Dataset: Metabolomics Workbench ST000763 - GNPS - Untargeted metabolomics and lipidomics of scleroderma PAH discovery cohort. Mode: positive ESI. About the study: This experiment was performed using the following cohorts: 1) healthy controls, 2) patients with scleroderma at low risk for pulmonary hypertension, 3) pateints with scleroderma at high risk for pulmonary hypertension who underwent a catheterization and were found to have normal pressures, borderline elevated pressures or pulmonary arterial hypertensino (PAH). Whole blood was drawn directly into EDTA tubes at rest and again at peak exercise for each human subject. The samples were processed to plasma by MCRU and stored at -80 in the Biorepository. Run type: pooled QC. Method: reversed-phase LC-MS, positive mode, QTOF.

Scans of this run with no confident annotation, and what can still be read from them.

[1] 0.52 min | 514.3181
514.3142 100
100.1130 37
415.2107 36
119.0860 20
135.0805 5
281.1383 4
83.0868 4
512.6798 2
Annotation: Tentative formulas, best first: C30H44NO6+ (score 0.15, explains 83%). Fragments with one fitting formula: 119.0860 C9H11+, 100.1130 C6H14N+.

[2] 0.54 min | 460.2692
460.2683 100 C26H38NO6+ (precursor)
415.2112 96 C24H31O6+ loss of C2H7N
119.0860 82 C9H11+
135.0808 26 C9H11O+
281.1384 16 C15H21O5+
Annotation: Tentative composition C26H38NO6+. Estimated probability 0.59.

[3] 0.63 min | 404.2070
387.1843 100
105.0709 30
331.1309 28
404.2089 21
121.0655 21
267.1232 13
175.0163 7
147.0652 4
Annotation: Tentative composition C22H30NO6+.

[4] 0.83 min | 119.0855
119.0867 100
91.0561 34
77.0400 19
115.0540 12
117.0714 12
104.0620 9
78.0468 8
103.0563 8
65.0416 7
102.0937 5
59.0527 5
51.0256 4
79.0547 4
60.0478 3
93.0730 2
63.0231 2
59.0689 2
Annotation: Ion formula C9H11+; adduct and structure open. Possibly formed in the source.

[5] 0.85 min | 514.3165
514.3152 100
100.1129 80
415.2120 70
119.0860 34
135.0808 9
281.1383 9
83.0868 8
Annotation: Tentative formulas, best first: C30H44NO6+ (score 0.60, explains 81%). If C30H44NO6+: assigned ions: 415.2120 C24H31O6+, 281.1383 C15H21O5+, 135.0808 C9H11O+, 119.0860 C9H11+, 100.1129 C6H14N+.

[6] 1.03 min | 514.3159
514.3170 100 C30H44NO6+ (precursor)
100.1129 19 C6H14N+
415.2111 17 C24H31O6+ loss of C6H13N
119.0852 8 C9H11+
281.1417 2 C18H19NO2+•
135.0800 2 C9H11O+
83.0860 1 C6H11+
303.1237 1 C17H19O5+
512.7366 1
Annotation: Tentative composition C30H44NO6+. A better scan would help confirm this. Estimated probability 0.78.

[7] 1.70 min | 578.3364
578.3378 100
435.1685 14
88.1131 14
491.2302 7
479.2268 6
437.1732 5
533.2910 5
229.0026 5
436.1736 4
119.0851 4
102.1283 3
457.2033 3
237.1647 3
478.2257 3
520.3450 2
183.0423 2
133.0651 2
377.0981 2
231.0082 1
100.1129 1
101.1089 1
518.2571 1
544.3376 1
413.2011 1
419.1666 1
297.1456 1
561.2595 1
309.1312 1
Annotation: Fragments with one fitting formula: 119.0851 C9H11+, 102.1283 C6H16N+, 100.1129 C6H14N+, 88.1131 C5H14N+.

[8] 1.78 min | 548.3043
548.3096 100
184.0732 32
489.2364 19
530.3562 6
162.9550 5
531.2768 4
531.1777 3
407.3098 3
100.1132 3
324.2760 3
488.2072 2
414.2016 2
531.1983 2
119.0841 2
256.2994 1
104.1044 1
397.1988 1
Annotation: No confident match or formula.
